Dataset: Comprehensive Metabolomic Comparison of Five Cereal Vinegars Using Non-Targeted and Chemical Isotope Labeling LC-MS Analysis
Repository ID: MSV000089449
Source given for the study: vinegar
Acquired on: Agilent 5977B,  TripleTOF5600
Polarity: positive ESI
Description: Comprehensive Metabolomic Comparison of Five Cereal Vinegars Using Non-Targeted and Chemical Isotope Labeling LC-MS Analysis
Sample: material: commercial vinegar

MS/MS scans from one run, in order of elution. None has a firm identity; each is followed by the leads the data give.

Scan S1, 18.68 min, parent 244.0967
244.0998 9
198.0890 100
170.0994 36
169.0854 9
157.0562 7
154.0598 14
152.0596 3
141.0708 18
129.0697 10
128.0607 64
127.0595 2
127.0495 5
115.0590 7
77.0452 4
Ion formula probably C14H14NO3+.

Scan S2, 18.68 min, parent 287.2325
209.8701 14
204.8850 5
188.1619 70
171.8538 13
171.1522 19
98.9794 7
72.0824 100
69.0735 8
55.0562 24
Ion formula probably C15H31N2O3+. Some main peaks are unassigned, so the spectrum may be mixed.

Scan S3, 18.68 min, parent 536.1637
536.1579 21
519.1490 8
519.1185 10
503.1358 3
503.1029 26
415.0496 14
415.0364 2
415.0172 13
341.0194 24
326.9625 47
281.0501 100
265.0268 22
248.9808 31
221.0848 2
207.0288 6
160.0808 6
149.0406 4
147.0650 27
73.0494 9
Reads as siloxane background ion.

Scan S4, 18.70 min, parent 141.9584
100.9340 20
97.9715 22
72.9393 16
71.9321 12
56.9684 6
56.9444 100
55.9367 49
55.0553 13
Reads as inorganic or metal-containing ion.

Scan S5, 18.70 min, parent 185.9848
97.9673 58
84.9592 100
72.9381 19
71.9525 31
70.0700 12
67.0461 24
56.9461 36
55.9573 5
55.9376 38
Reads as inorganic or metal-containing ion.

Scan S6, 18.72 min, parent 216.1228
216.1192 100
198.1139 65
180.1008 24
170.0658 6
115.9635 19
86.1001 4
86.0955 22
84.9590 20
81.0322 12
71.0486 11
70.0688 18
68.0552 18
Precursor loses H2O to 198.1139. Small ions: 86.0955 C5H12N+. Often a marker: 86.0955 (leucine or isoleucine immonium); isomers are possible. Formula: undetermined. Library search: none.

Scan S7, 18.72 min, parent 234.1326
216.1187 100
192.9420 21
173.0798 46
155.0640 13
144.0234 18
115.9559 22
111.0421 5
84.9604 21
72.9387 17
Ion formula probably C10H20NO5+. This ion alone may not settle the call.

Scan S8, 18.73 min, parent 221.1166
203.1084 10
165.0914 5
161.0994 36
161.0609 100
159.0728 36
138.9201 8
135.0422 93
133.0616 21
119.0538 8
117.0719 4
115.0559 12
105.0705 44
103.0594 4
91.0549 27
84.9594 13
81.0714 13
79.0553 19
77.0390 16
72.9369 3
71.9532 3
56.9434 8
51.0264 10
Ion C13H17O3+, likely [M+H]+ of C13H16O3; structure open.

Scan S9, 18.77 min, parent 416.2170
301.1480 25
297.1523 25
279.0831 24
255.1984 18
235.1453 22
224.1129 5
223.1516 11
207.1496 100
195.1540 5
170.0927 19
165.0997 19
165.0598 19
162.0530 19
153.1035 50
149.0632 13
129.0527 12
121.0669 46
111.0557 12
Small ions: 153.1035 C8H13N2O+, 111.0557 C5H7N2O+. Formula: undetermined. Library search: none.

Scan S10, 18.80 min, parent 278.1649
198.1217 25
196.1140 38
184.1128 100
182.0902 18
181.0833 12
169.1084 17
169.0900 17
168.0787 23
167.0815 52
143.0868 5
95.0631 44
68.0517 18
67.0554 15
Small ions: 143.0868 C11H11+, 67.0554 C5H7+. Formula: undetermined. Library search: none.

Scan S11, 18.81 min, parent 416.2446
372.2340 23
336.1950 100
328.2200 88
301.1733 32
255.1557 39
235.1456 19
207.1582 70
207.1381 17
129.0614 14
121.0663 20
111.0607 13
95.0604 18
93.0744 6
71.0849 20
Small ions: 95.0604 C5H7N2+, 71.0849 C5H11+. Formula: undetermined. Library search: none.

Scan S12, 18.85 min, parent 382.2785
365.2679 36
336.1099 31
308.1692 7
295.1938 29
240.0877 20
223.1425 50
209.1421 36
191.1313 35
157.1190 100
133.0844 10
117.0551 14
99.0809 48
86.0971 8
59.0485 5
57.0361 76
Small ions: 117.0551 C5H9O3+, 86.0971 C5H12N+. Formula: undetermined. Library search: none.

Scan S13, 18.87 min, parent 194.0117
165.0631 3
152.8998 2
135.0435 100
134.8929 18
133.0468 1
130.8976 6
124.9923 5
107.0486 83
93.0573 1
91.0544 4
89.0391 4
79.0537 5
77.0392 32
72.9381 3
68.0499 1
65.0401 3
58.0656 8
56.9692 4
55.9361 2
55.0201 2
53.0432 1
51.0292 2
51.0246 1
Small ions: 77.0392 C6H5+, 58.0656 C3H8N+. Formula candidates: C8H5ClN3O+ (46% of fragment height). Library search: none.

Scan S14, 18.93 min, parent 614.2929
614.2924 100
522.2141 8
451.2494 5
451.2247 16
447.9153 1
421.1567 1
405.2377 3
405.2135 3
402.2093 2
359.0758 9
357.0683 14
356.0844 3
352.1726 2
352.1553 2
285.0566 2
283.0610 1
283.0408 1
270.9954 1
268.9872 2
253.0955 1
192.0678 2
Ion C32H41N5NaO6+, likely [M+Na]+ of C32H41N5O6; structure open. This ion alone may not settle the call.
Assigned peaks: 192.0678 C13H8N2+•; 253.0955 C13H14N2NaO2+; 356.0844 C15H15N3NaO6+; 357.0683 C13H12N5NaO6+•; 614.2924 precursor

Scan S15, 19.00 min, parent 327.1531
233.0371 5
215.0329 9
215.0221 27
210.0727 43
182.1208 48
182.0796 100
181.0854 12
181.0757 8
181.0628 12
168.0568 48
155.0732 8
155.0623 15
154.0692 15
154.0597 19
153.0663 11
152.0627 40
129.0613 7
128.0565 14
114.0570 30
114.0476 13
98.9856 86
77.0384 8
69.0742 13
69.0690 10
Ion formula C18H20N3O3+; adduct and structure open. What was isolated is the M+1 isotope of that ion.

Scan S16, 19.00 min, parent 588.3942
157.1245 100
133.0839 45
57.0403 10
Ion formula C27H58NO12+; adduct and structure open.

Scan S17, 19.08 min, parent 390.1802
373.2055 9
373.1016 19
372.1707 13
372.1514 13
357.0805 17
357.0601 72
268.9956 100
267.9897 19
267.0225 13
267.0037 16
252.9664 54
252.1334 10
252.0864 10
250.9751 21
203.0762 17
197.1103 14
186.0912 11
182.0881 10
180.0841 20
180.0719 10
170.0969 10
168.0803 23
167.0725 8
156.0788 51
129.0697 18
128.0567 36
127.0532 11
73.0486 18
Ion formula probably C23H24N3O3+. Some main peaks are unassigned, so the spectrum may be mixed.

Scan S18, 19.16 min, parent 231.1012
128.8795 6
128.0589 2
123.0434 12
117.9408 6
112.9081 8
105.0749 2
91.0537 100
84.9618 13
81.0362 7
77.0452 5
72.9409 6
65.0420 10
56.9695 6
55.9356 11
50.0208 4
Ion C14H15O3+, likely [M+H]+ of C14H14O3; structure open.
Assigned peaks: 91.0537 C7H7+ (loss of C7H8O3); 123.0434 C7H7O2+ (loss of C7H8O)

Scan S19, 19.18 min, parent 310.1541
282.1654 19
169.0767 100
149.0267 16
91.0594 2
Ion C18H20N3O2+, likely [M+H]+ of C18H19N3O2; structure open.
Assigned peaks: 169.0767 C11H9N2+ (loss of C7H11NO2)
